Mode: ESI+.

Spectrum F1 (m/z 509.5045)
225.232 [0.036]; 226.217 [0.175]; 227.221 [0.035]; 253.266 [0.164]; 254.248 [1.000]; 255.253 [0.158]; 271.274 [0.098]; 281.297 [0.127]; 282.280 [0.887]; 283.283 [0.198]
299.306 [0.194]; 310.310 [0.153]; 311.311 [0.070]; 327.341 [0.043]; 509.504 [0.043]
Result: Tentatively N-[2-(tetradecanoylamino)ethyl]hexadecanamide, CCCCCCCCCCCCCCCC(=O)NCCNC(=O)CCCCCCCCCCCCC or a related isomer (C32H64N2O2, [M+H]+). Class: Fatty Acyls. Estimated probability 0.50. It comes off at 10.7 min.
Chance of each structure for C32H64N2O2 [M+H]+: N-[2-(tetradecanoylamino)ethyl]hexadecanamide, CCCCCCCCCCCCCCCC(=O)NCCNC(=O)CCCCCCCCCCCCC, p=50% | not listed, p=50%
Peak assignments: 509.504 precursor | 310.310 C20H40NO+ | 299.306 C18H39N2O+ | 282.280 C18H36NO+ | 271.274 C16H35N2O+ | 254.248 C16H32NO+ | 226.217 C14H28NO+

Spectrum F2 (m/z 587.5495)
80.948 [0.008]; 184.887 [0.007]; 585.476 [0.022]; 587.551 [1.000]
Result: The ion is C36H72N2NaO2+. This ion alone may not settle the call. It comes off at 9.9 min.

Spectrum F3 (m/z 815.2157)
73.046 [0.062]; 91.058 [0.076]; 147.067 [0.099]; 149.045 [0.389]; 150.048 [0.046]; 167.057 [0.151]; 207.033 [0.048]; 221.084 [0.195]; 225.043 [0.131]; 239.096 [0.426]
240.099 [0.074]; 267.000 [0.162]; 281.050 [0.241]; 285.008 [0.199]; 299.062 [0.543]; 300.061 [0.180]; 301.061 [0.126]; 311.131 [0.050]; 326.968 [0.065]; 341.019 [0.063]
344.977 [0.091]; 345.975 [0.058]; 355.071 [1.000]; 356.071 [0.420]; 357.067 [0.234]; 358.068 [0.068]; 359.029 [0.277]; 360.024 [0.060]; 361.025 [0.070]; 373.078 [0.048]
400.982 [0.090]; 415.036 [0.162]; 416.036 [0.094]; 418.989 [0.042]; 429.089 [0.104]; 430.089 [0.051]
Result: Fragments with one fitting formula: 149.045 C5H9O5+, 147.067 C7H7N4+. Formula: undetermined. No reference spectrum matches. It comes off at 10.5 min.

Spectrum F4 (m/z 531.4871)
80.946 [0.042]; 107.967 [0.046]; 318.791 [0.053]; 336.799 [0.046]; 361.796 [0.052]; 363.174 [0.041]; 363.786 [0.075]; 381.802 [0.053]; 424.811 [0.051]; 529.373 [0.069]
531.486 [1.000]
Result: The ion is C32H64N2NaO2+. This ion alone may not settle the call. It comes off at 10.7 min.

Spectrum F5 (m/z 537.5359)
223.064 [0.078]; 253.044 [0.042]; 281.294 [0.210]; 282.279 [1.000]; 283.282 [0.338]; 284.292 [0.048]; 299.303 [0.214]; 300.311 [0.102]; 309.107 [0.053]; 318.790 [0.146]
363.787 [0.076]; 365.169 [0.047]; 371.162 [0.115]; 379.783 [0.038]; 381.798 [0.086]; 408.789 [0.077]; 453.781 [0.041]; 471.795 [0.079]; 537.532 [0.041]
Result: Tentatively N-[2-(hexadecanoylamino)ethyl]hexadecanamide, CCCCCCCCCCCCCCCC(=O)NCCNC(=O)CCCCCCCCCCCCCCC or a related isomer (C34H68N2O2, [M+H]+). It comes off at 10.3 min.

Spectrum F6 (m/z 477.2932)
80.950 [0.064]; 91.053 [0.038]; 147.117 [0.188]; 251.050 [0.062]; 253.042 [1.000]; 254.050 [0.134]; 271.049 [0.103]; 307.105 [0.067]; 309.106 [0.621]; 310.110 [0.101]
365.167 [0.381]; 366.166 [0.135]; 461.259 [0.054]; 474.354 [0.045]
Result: Fragments with one fitting formula: 147.117 C11H15+. Tentative formulas, best first: C30H41N2OS+, score 0.18. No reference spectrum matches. It comes off at 9.8 min.

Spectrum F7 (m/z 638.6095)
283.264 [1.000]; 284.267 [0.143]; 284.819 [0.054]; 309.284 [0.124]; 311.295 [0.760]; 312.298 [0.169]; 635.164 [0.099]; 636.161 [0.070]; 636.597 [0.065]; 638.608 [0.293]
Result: Tentative composition C40H80NO4+. Estimated probability 0.85. It comes off at 9.3 min.
Peak assignments: 638.608 precursor | 311.295 C20H39O2+ | 283.264 C18H35O2+

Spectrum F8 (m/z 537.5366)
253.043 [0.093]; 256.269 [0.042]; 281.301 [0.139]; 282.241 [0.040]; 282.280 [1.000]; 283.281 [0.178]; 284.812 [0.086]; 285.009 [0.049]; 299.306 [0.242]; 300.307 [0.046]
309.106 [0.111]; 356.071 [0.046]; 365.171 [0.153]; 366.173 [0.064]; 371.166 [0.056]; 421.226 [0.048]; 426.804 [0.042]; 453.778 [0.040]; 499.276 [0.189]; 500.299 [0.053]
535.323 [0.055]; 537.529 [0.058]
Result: The ion is C34H69N2O2+. A better scan would help confirm this. It comes off at 9.7 min.

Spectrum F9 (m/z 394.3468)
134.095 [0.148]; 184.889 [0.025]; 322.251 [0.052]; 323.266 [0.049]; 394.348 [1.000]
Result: [M+H]+ of C28H43N; probably DODPA, CC(C)(C)CC(C)(C)c1ccc(Nc2ccc(C(C)(C)CC(C)(C)C)cc2)cc1 or a near isomer. Class: Benzene and substituted derivatives. A better scan would help confirm this. Estimated probability 0.76. It comes off at 9.9 min.
Chance of each structure for C28H43N [M+H]+: DODPA, CC(C)(C)CC(C)(C)c1ccc(Nc2ccc(C(C)(C)CC(C)(C)C)cc2)cc1, p=43% | CCCCCC(C)(C)c1ccc(Nc2ccc(C(C)(C)CCCCC)cc2)cc1, p=12% | CCC(C)(C)C(C)(C)c1ccc(Nc2ccc(C(C)(C)C(C)(C)CC)cc2)cc1, p=4% | CCCC(C)C(C)(C)c1ccc(Nc2ccc(C(C)(C)C(C)CCC)cc2)cc1, p=3% | not listed, p=38%
Peak assignments: 394.348 precursor | 322.251 C23H32N+ (loss of C5H12) | 134.095 C9H12N+

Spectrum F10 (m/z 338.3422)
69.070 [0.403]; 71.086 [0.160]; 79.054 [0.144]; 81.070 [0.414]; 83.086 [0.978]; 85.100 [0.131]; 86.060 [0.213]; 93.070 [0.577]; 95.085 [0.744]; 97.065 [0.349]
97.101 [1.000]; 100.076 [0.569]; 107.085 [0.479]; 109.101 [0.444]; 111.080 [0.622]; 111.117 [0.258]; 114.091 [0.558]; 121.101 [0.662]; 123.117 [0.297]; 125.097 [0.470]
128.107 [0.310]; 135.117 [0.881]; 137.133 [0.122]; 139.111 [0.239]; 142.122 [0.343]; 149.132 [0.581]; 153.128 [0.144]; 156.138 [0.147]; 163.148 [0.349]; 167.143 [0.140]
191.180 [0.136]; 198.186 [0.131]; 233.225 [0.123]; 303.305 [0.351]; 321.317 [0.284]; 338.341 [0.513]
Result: Ion C22H44NO+, likely [M+H]+ of C22H43NO; structure open. Class: Fatty Acyls. Estimated probability 0.96. It comes off at 9.3 min.
Peak assignments: 338.341 precursor | 303.305 C22H39+ (loss of H2O + NH3) | 198.186 C12H24NO+ | 167.143 C11H19O+ | 163.148 C12H19+ | 156.138 C9H18NO+ | 153.128 C10H17O+ | 149.132 C11H17+ | 142.122 C8H16NO+ | 139.111 C9H15O+ | 137.133 C10H17+ | 135.117 C10H15+ | 128.107 C7H14NO+ | 125.097 C8H13O+ | 123.117 C9H15+ | 121.101 C9H13+ | 114.091 C6H12NO+ | 111.117 C8H15+ | 111.080 C7H11O+ | 109.101 C8H13+ | 107.085 C8H11+ | 100.076 C5H10NO+ | 97.101 C7H13+ | 97.065 C6H9O+ | 95.085 C7H11+ | 93.070 C7H9+ | 86.060 C4H8NO+ | 83.086 C6H11+ | 81.070 C6H9+ | 79.054 C6H7+ | 71.086 C5H11+ | 69.070 C5H9+

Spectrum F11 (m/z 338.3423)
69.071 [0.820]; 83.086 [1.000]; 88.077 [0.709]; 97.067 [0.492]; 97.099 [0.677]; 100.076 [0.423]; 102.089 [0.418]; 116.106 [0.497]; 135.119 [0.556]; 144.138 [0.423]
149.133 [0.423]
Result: Tentative composition C22H44NO+. It comes off at 9.9 min.

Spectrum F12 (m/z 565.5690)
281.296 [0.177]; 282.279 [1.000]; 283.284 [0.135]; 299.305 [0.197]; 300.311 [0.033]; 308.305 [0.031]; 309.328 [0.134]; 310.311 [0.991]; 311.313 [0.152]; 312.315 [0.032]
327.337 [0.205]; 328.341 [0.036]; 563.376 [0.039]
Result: [M+H]+ of C36H72N2O2; probably N-[2-(hexadecanoylamino)ethyl]octadecanamide, CCCCCCCCCCCCCCCCCC(=O)NCCNC(=O)CCCCCCCCCCCCCCC or a near isomer. Class: Fatty Acyls. Estimated probability 0.73. It comes off at 10.5 min.
Chance of each structure for C36H72N2O2 [M+H]+: N-[2-(hexadecanoylamino)ethyl]octadecanamide, CCCCCCCCCCCCCCCCCC(=O)NCCNC(=O)CCCCCCCCCCCCCCC, p=73% | not listed, p=27%
Peak assignments: 327.337 C20H43N2O+ | 310.311 C20H40NO+ | 309.328 C20H41N2+ | 299.305 C18H39N2O+ | 282.279 C18H36NO+ | 281.296 C18H37N2+

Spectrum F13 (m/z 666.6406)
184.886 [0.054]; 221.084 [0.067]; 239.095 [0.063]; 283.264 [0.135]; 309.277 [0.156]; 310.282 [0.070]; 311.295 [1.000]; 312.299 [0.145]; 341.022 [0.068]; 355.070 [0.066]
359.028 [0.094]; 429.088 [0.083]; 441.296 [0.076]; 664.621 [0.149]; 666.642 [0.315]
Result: Tentative composition C42H84NO4+. Estimated probability 0.64. It comes off at 9.6 min.
Chance of each structure for C42H84NO4 [M]+: dimethylbis[2-(octadecanoyloxy)ethyl]azanium, CCCCCCCCCCCCCCCCCC(=O)OCC[N+](C)(C)CCOC(=O)CCCCCCCCCCCCCCCCC, p=30% | not listed, p=70%
Peak assignments: 666.642 precursor | 311.295 C20H39O2+ | 283.264 C18H35O2+

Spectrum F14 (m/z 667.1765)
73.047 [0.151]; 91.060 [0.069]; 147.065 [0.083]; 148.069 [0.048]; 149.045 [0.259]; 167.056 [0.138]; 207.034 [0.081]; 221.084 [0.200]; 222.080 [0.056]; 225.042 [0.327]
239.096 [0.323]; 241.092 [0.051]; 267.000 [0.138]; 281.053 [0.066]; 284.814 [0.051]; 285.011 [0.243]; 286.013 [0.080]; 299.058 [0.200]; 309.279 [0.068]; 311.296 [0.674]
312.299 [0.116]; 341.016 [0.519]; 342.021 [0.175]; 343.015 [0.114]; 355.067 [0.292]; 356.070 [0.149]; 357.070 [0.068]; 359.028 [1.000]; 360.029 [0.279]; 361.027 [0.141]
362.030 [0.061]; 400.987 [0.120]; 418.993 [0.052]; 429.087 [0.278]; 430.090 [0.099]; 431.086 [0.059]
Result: Likely siloxane background ion. Estimated probability 0.95. It comes off at 9.5 min.

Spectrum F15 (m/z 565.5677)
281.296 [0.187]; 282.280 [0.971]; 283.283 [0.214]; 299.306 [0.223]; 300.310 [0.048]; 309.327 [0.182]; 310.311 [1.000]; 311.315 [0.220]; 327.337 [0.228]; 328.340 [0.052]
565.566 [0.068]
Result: [M+H]+ of C36H72N2O2; probably N-[2-(hexadecanoylamino)ethyl]octadecanamide, CCCCCCCCCCCCCCCCCC(=O)NCCNC(=O)CCCCCCCCCCCCCCC or a near isomer. Class: Fatty Acyls. Estimated probability 0.73. It comes off at 10.0 min.
Chance of each structure for C36H72N2O2 [M+H]+: N-[2-(hexadecanoylamino)ethyl]octadecanamide, CCCCCCCCCCCCCCCCCC(=O)NCCNC(=O)CCCCCCCCCCCCCCC, p=73% | not listed, p=27%
Peak assignments: 565.566 precursor | 327.337 C20H43N2O+ | 310.311 C20H40NO+ | 309.327 C20H41N2+ | 299.306 C18H39N2O+ | 282.280 C18H36NO+ | 281.296 C18H37N2+

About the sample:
Organism: Acinonyx jubatus
Acquired on: maXis
Treatment: diet transition phase 2
Method: C18 UHPLC, maXis Q-TOF, positive mode
Material: feces
Extract: 50% methanol
Title: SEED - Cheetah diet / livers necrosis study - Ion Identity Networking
Tags: cheetah, liver, diet, food, fecal
MassIVE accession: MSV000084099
